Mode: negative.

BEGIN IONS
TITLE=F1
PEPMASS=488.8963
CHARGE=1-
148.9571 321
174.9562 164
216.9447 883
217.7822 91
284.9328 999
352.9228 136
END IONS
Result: Likely inorganic or metal-containing ion. (p = 0.80). RT 15.3 min. CE 25.

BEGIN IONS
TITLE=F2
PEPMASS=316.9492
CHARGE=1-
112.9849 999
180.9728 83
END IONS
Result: Likely inorganic or metal-containing ion. (p = 0.80). RT 15.3 min. CE 25.

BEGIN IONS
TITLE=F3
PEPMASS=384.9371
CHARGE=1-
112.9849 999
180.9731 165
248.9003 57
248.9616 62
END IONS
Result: Likely salt cluster ion: C6O6F9Na2-. (p = 0.96). RT 15.3 min. CE 25.

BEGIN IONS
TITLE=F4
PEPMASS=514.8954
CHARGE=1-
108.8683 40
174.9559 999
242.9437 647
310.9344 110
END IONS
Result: Likely inorganic or metal-containing ion. (p = 0.80). RT 15.3 min. CE 25.

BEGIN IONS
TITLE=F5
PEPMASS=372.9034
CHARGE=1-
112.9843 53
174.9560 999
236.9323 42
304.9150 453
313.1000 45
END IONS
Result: Likely inorganic or metal-containing ion. This scan alone may not settle the call. (p = 0.78). RT 15.3 min. CE 25.

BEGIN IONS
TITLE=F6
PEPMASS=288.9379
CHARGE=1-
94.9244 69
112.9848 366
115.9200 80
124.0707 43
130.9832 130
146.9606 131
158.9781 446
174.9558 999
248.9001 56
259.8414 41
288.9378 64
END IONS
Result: Likely inorganic or metal-containing ion. (p = 0.80). RT 15.3 min. CE 25.

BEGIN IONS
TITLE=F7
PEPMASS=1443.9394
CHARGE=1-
78.9583 434
152.9953 719 C3H6O5P-
233.8438 154
253.2186 999 C16H29O2-
279.2333 528 C18H31O2-
389.2129 309 C26H29O3-
407.2158 239
667.1677 169
1132.7839 193
1408.7559 184
END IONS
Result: A weak lead: CL 72:10, C81H138O17P2, [M-H]-. (p = 0.50). RT 15.3 min. CE 25.

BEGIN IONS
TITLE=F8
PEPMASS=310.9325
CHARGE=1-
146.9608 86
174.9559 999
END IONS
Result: Likely inorganic or metal-containing ion. (p = 0.80). RT 15.3 min. CE 25.

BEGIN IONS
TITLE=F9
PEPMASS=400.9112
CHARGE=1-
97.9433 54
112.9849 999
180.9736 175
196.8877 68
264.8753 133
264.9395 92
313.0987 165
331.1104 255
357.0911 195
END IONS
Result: Likely inorganic or metal-containing ion. (p = 0.80). RT 15.3 min. CE 25.

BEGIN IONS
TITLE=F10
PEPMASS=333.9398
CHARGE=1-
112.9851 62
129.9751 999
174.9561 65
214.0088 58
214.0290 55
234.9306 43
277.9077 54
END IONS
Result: Likely inorganic or metal-containing ion. (p = 0.80). RT 15.3 min. CE 25.

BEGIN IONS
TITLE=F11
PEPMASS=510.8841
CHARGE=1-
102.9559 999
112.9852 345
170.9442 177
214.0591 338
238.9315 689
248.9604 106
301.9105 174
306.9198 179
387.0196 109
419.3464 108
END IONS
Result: Likely inorganic or metal-containing ion. (p = 0.80). RT 15.3 min. CE 25.

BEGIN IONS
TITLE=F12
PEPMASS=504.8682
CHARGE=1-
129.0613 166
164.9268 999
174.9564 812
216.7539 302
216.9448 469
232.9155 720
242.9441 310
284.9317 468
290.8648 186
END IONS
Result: Likely inorganic or metal-containing ion. (p = 0.80). RT 15.3 min. CE 25.

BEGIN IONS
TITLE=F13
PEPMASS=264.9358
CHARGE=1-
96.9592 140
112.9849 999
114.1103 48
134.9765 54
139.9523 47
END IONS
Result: Likely inorganic or metal-containing ion. (p = 0.65) The spectrum may be mixed. RT 15.3 min. CE 25.

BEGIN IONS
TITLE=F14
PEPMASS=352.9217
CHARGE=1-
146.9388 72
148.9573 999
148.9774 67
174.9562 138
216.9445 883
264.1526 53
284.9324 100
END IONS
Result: Likely inorganic or metal-containing ion. (p = 0.80). RT 15.3 min. CE 25.

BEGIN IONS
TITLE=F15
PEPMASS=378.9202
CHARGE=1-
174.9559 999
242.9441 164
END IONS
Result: Likely inorganic or metal-containing ion. (p = 0.80). RT 15.3 min. CE 25.

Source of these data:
Organism or sample type: Homo sapiens
Acquired on: ABI Sciex 6600 TripleTOF
Study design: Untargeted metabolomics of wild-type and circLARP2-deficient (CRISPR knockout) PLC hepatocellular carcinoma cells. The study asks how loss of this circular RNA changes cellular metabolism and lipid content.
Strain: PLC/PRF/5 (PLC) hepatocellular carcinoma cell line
Material: Cultured cells
Genotype: wild type
Sample: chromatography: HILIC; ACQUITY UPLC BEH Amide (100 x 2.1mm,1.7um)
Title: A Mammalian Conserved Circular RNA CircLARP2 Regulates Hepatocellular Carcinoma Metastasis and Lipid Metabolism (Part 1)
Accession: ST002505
